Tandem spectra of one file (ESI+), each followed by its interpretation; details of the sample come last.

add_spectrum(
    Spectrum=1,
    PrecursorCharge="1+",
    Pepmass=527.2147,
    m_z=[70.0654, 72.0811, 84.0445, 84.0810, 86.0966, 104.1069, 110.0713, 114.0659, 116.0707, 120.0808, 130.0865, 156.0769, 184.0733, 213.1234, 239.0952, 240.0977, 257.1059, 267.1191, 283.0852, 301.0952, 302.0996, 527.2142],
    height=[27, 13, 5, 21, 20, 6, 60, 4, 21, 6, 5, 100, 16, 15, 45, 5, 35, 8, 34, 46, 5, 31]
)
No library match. No confident formula. By mass alone: 130.0865 C6H12NO2+, 120.0808 C8H10N+, 116.0707 C5H10NO2+, 104.1069 C5H14NO+, 86.0966 C5H12N+, 84.0810 C5H10N+, 72.0811 C4H10N+, 70.0654 C4H8N+. Observed at 2.2 min.

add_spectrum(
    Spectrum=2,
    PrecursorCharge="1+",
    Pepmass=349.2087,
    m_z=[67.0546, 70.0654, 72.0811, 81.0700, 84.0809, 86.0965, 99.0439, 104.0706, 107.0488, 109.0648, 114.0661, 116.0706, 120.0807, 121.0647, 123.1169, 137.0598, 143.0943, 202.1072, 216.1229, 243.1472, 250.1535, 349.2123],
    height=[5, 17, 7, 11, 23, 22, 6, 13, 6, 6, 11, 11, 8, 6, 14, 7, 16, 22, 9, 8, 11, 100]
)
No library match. Tentative formulas, best first: C14H29N4O6+ (100% of fragment height). By mass alone: 123.1169 C9H15+, 120.0807 C8H10N+, 116.0706 C5H10NO2+, 104.0706 C4H10NO2+, 86.0965 C5H12N+, 84.0809 C5H10N+, 81.0700 C6H9+, 72.0811 C4H10N+, 70.0654 C4H8N+, 67.0546 C5H7+. Observed at 2.4 min.

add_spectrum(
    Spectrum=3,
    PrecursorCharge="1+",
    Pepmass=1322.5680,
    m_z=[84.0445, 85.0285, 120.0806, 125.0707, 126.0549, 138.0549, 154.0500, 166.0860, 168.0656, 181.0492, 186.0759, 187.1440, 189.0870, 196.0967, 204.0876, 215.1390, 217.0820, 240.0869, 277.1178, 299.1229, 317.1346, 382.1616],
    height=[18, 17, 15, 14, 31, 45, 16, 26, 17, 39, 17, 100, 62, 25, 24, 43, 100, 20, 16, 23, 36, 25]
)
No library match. No confident formula. By mass alone: 120.0806 C8H10N+, 85.0285 C4H5O2+, 84.0445 C4H6NO+. Observed at 2.4 min.

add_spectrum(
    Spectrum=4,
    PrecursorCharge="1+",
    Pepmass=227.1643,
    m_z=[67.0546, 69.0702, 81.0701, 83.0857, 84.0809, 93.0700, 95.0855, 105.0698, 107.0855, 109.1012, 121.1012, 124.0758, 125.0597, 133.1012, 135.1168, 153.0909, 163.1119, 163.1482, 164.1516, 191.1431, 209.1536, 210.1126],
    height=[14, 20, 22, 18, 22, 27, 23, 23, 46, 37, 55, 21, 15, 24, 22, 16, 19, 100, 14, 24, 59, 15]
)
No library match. No confident formula. Mass differences fit H2O to 209.1536, 2 H2O to 191.1431, CH2O2 + H2O to 163.1482. By mass alone: 163.1482 C12H19+, 135.1168 C10H15+, 109.1012 C8H13+, 107.0855 C8H11+, 95.0855 C7H11+, 93.0700 C7H9+, 83.0857 C6H11+, 81.0701 C6H9+, 69.0702 C5H9+, 67.0546 C5H7+. Observed at 2.4 min.

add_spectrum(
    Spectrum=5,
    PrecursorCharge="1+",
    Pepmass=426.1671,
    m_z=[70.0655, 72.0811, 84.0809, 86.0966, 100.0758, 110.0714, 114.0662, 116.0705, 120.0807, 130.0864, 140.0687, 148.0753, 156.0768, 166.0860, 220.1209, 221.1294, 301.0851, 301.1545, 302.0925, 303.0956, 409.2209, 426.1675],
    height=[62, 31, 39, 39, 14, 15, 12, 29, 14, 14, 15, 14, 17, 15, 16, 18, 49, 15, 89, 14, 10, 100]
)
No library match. No confident formula. By mass alone: 130.0864 C6H12NO2+, 120.0807 C8H10N+, 116.0705 C5H10NO2+, 86.0966 C5H12N+, 84.0809 C5H10N+, 72.0811 C4H10N+, 70.0655 C4H8N+. Observed at 2.5 min.

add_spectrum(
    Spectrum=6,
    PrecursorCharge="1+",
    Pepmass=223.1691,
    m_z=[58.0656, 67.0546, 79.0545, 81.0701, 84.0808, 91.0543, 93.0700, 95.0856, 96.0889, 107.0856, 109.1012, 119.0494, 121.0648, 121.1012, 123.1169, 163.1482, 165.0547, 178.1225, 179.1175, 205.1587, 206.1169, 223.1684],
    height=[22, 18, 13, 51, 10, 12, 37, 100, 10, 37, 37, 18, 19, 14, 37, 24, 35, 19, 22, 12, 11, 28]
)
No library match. No confident formula. Mass differences fit H2O to 205.1587, C2H4O2 to 163.1482. By mass alone: 163.1482 C12H19+, 123.1169 C9H15+, 109.1012 C8H13+, 107.0856 C8H11+, 95.0856 C7H11+, 93.0700 C7H9+, 91.0543 C7H7+, 81.0701 C6H9+, 79.0545 C6H7+, 67.0546 C5H7+, 58.0656 C3H8N+. Observed at 2.6 min.

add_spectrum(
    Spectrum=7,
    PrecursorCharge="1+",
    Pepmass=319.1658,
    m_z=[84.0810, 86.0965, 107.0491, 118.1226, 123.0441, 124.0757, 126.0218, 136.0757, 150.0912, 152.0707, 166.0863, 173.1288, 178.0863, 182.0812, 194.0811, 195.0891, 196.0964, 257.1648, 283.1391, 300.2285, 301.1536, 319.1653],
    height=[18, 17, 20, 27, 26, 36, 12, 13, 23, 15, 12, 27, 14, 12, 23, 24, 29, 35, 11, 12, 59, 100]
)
Ion C17H23N2O4+, likely [M+H]+ of C17H22N2O4; structure open. Estimated probability 0.74. Observed at 2.6 min.
Annotated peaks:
  319.1653 C17H23N2O4+ (precursor)
  301.1536 C17H21N2O3+ (H2O lost)
  257.1648 C16H21N2O+ (CH2O3 lost)
  196.0964 C10H14NO3+ (C7H9NO lost)
  195.0891 C10H13NO3+•
  194.0811 C10H12NO3+ (C7H11NO lost)
  182.0812 C9H12NO3+ (C8H11NO lost)
  178.0863 C10H12NO2+ (C7H11NO2 lost)
  173.1288 C8H17N2O2+ (C9H6O2 lost)
  166.0863 C9H12NO2+ (C8H11NO2 lost)
  152.0707 C8H10NO2+ (C9H13NO2 lost)
  150.0912 C9H12NO+ (C8H11NO3 lost)
  136.0757 C8H10NO+ (C9H13NO3 lost)
  124.0757 C7H10NO+ (C10H13NO3 lost)
  123.0441 C7H7O2+ (C10H16N2O2 lost)
  118.1226 C6H16NO+
  107.0491 C7H7O+
  86.0965 C5H12N+
  84.0810 C5H10N+

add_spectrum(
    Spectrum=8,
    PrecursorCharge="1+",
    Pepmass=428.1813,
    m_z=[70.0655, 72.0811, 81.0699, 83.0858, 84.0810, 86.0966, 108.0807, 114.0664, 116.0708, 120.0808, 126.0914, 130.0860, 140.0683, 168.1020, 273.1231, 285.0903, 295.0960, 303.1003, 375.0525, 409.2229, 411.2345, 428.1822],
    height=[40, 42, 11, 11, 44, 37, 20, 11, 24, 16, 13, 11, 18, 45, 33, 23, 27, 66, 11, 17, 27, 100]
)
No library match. Tentative formulas, best first: C22H26N3O6+ (87% of fragment height). By mass alone: 120.0808 C8H10N+, 116.0708 C5H10NO2+, 108.0807 C7H10N+, 86.0966 C5H12N+, 84.0810 C5H10N+, 83.0858 C6H11+, 81.0699 C6H9+, 72.0811 C4H10N+, 70.0655 C4H8N+. Observed at 2.6 min.

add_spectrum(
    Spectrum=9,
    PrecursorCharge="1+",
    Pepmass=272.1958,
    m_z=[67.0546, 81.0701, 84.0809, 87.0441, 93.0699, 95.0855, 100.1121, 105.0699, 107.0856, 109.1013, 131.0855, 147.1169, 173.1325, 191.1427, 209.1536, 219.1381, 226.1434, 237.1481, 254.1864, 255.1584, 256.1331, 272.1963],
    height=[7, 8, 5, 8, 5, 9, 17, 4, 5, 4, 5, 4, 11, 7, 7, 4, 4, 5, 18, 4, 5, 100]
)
Ion formula probably C13H26N3O3+. This scan alone may not settle the call. Estimated probability 0.79. Observed at 2.7 min.
Annotated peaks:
  272.1963 C13H26N3O3+ (precursor)
  254.1864 C13H24N3O2+ (H2O lost)
  226.1434 C12H20NO3+ (CH6N2 lost)
  147.1169 C11H15+ (C2H11N3O3 lost)
  131.0855 C10H11+ (C3H15N3O3 lost)
  109.1013 C8H13+ (C5H13N3O3 lost)
  107.0856 C8H11+ (C5H15N3O3 lost)
  105.0699 C8H9+ (C5H17N3O3 lost)
  100.1121 C6H14N+ (C7H12N2O3 lost)
  95.0855 C7H11+ (C6H15N3O3 lost)
  93.0699 C7H9+ (C6H17N3O3 lost)
  87.0441 C4H7O2+ (C9H19N3O lost)
  84.0809 C5H10N+ (C8H16N2O3 lost)
  81.0701 C6H9+ (C7H17N3O3 lost)
  67.0546 C5H7+

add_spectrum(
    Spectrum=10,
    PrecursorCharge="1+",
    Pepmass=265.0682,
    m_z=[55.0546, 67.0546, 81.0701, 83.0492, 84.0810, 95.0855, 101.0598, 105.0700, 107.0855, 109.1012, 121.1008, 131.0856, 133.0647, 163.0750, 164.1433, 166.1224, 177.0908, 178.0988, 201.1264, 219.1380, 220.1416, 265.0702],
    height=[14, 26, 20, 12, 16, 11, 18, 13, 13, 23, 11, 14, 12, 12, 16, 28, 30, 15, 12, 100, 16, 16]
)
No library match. No confident formula. By mass alone: 109.1012 C8H13+, 107.0855 C8H11+, 105.0700 C8H9+, 95.0855 C7H11+, 84.0810 C5H10N+, 81.0701 C6H9+, 67.0546 C5H7+, 55.0546 C4H7+. Observed at 2.7 min.

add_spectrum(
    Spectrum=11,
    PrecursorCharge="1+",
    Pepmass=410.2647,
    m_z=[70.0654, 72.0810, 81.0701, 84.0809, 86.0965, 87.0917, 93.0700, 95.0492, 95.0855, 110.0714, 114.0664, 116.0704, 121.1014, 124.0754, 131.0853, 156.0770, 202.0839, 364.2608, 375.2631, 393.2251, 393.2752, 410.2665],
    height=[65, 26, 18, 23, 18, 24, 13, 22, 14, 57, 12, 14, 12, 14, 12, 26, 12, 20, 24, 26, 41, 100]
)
Ion formula probably C21H36N3O5+. This ion alone may not settle the call. Estimated probability 0.54. Observed at 2.8 min.
Annotated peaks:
  410.2665 C21H36N3O5+ (precursor)
  364.2608 C20H34N3O3+ (CH2O2 lost)
  156.0770 C6H10N3O2+
  131.0853 C10H11+
  124.0754 C7H10NO+
  116.0704 C5H10NO2+
  114.0664 C4H8N3O+
  110.0714 C5H8N3+
  95.0855 C7H11+
  95.0492 C6H7O+
  93.0700 C7H9+
  87.0917 C4H11N2+
  86.0965 C5H12N+
  84.0809 C5H10N+
  81.0701 C6H9+
  72.0810 C4H10N+
  70.0654 C4H8N+

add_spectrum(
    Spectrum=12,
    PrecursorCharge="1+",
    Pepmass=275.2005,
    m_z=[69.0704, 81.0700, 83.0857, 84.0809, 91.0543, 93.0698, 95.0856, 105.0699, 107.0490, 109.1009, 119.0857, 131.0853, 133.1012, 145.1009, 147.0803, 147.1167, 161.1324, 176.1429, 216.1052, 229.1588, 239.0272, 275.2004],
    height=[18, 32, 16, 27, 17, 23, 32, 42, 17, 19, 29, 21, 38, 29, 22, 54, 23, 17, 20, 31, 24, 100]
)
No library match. No confident formula. Mass differences fit C2H6O to 229.1588. By mass alone: 161.1324 C12H17+, 147.1167 C11H15+, 145.1009 C11H13+, 131.0853 C10H11+, 119.0857 C9H11+, 109.1009 C8H13+, 105.0699 C8H9+, 95.0856 C7H11+, 93.0698 C7H9+, 91.0543 C7H7+, 84.0809 C5H10N+, 83.0857 C6H11+, 81.0700 C6H9+, 69.0704 C5H9+. Observed at 2.9 min.

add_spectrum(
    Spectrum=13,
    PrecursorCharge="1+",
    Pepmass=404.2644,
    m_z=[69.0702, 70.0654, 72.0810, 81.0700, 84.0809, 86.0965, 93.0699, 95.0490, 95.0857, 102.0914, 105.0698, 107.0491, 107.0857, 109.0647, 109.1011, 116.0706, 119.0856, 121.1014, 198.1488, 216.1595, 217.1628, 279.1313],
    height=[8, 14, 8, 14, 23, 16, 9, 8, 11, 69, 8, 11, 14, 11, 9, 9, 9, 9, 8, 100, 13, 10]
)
Ion formula probably C20H38NO7+. Estimated probability 0.89. Observed at 2.9 min.
Annotated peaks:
  216.1595 C11H22NO3+ (C9H16O4 lost)
  198.1488 C11H20NO2+
  119.0856 C9H11+
  109.1011 C8H13+
  109.0647 C7H9O+
  107.0857 C8H11+
  107.0491 C7H7O+
  105.0698 C8H9+
  95.0857 C7H11+
  95.0490 C6H7O+
  93.0699 C7H9+
  81.0700 C6H9+
  69.0702 C5H9+

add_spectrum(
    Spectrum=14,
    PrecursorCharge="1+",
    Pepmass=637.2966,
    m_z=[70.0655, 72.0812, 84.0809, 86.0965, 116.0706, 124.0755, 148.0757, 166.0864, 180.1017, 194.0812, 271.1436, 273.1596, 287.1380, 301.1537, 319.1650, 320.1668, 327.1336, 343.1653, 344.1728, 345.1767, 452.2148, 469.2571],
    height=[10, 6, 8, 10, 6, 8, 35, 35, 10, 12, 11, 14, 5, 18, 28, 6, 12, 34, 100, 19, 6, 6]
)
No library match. Tentative formulas, best first: C31H45N2O12+ (97% of fragment height). By mass alone: 116.0706 C5H10NO2+, 86.0965 C5H12N+, 84.0809 C5H10N+, 72.0812 C4H10N+, 70.0655 C4H8N+. Observed at 3.0 min.

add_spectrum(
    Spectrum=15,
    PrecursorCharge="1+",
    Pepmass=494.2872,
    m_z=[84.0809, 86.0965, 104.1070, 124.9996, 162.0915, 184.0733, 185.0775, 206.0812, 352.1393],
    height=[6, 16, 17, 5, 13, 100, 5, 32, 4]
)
Ion C23H45NO8P+, likely [M+H]+ of C23H44NO8P; structure open. Likely class: Glycerophospholipids. Estimated probability 0.78. Observed at 3.1 min.
Annotated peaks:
  206.0812 C11H12NO3+
  184.0733 C5H15NO4P+
  162.0915 C10H12NO+
  124.9996 C2H6O4P+
  104.1070 C5H14NO+
  86.0965 C5H12N+
  84.0809 C5H10N+

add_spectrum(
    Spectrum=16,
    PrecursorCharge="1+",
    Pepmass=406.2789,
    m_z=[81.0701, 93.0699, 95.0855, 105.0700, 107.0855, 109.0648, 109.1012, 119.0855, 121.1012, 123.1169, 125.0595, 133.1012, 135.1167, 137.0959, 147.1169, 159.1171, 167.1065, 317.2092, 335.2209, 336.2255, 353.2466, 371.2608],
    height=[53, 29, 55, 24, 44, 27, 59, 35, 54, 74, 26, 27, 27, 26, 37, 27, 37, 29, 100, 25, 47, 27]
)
Ion C20H40NO7+, likely [M+NH4]+ of C20H36O7; structure open. Estimated probability 0.76. Observed at 3.1 min.
Annotated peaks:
  335.2209 C20H31O4+ (H9NO3 lost)
  317.2092 C20H29O3+ (H11NO4 lost)
  167.1065 C10H15O2+
  159.1171 C12H15+
  147.1169 C11H15+
  137.0959 C9H13O+
  135.1167 C10H15+
  125.0595 C7H9O2+
  123.1169 C9H15+
  119.0855 C9H11+
  109.1012 C8H13+
  109.0648 C7H9O+
  107.0855 C8H11+
  105.0700 C8H9+
  95.0855 C7H11+
  93.0699 C7H9+
  81.0701 C6H9+

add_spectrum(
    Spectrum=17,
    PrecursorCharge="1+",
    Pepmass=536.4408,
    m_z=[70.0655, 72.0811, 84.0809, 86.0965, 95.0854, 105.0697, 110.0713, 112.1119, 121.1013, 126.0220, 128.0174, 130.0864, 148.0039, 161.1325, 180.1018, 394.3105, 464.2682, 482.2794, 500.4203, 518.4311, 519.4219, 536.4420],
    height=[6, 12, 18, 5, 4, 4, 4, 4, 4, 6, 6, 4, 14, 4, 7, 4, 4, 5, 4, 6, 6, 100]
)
Ion C31H58N3O4+, likely [M+H]+ of C31H57N3O4; structure open. Likely class: Steroids and steroid derivatives. This scan alone may not settle the call. Estimated probability 0.81. Observed at 3.2 min.
Annotated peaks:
  536.4420 C31H58N3O4+ (precursor)
  518.4311 C31H56N3O3+ (H2O lost)
  500.4203 C31H54N3O2+ (2 H2O lost)
  180.1018 C10H14NO2+
  161.1325 C12H17+
  130.0864 C6H12NO2+
  112.1119 C7H14N+
  110.0713 C5H8N3+
  105.0697 C8H9+
  95.0854 C7H11+
  86.0965 C5H12N+
  84.0809 C5H10N+
  72.0811 C4H10N+
  70.0655 C4H8N+

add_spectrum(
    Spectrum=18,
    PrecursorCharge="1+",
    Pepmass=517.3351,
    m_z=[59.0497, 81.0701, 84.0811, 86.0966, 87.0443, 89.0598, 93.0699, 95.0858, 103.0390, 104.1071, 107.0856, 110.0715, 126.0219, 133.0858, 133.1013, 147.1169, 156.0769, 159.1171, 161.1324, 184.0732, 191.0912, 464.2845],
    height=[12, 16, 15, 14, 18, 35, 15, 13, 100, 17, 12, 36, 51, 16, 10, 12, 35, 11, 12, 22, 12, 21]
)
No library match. No confident formula. By mass alone: 161.1324 C12H17+, 159.1171 C12H15+, 147.1169 C11H15+, 107.0856 C8H11+, 104.1071 C5H14NO+, 103.0390 C4H7O3+, 95.0858 C7H11+, 93.0699 C7H9+, 89.0598 C4H9O2+, 87.0443 C4H7O2+, 86.0966 C5H12N+, 84.0811 C5H10N+, 81.0701 C6H9+, 59.0497 C3H7O+. Observed at 3.4 min.

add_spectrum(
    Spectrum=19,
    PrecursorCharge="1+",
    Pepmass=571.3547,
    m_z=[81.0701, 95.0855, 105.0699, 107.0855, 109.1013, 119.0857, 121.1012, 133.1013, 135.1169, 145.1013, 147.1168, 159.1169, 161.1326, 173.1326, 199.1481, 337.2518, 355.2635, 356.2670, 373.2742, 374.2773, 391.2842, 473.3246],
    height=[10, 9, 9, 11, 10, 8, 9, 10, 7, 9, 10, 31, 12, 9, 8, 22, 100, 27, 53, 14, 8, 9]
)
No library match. No confident formula. By mass alone: 173.1326 C13H17+, 161.1326 C12H17+, 159.1169 C12H15+, 147.1168 C11H15+, 145.1013 C11H13+, 135.1169 C10H15+, 119.0857 C9H11+, 109.1013 C8H13+, 107.0855 C8H11+, 105.0699 C8H9+, 95.0855 C7H11+, 81.0701 C6H9+. Observed at 3.5 min.

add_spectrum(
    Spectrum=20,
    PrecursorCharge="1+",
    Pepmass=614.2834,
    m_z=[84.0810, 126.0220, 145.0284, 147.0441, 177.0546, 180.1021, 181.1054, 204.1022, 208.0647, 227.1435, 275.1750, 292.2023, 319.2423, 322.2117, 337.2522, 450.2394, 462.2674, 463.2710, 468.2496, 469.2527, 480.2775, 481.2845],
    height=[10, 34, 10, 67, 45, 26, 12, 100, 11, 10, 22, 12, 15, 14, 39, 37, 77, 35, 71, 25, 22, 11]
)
[M+NH4]+ of C26H45NO10S2; a weak lead is 3-Sulfocholyltaurine, CC(CCC(=O)NCCS(=O)(=O)O)C1CCC2C3C(O)CC4CC(OS(=O)(=O)O)CCC4(C)C3CC(O)C12C or something close to it. The selected precursor is its M+1 isotope peak. Estimated probability 0.51. Observed at 3.5 min.

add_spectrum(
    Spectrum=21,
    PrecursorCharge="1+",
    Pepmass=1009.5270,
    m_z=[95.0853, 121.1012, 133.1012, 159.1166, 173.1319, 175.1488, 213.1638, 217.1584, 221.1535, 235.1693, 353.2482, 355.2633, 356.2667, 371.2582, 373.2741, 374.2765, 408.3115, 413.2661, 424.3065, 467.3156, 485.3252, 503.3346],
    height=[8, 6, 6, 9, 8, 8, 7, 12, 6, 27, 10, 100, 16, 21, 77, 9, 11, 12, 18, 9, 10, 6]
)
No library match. No confident formula. By mass alone: 173.1319 C13H17+, 159.1166 C12H15+, 95.0853 C7H11+. Observed at 3.6 min.

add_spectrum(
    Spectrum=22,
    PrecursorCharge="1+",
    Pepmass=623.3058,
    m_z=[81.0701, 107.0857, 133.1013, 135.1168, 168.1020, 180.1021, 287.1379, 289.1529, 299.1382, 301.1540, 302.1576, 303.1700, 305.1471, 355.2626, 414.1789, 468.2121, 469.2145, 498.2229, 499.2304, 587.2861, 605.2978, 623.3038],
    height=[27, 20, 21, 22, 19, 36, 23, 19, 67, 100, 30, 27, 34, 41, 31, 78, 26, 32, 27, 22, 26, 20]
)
Ion C33H43N4O8+, likely [M+H]+ of C33H42N4O8; structure open. Likely class: Tetrapyrroles and derivatives. Estimated probability 0.88. Observed at 4.0 min.
Annotated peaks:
  623.3038 C33H43N4O8+ (precursor)
  605.2978 C33H41N4O7+ (H2O lost)
  587.2861 C33H39N4O6+ (2 H2O lost)
  499.2304 C28H35O8+ (C5H8N4 lost)
  498.2229 C26H32N3O7+ (C7H11NO lost)
  468.2121 C25H30N3O6+ (C8H13NO2 lost)
  355.2626 C24H35O2+
  303.1700 C17H23N2O3+
  301.1540 C17H21N2O3+
  299.1382 C17H19N2O3+
  289.1529 C16H21N2O3+
  287.1379 C16H19N2O3+
  180.1021 C10H14NO2+
  168.1020 C9H14NO2+
  135.1168 C10H15+
  107.0857 C8H11+
  81.0701 C6H9+

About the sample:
Organism or sample type: Mus musculus
Instrument: Q Exactive
Preparation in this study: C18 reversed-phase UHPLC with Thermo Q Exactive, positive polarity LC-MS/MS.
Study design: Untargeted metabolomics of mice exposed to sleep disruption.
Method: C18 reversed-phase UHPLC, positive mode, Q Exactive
Strain: C57BL/6N
Treatment: sleep disruption (group not specified)
Data set: ONR MouseStudy
Repository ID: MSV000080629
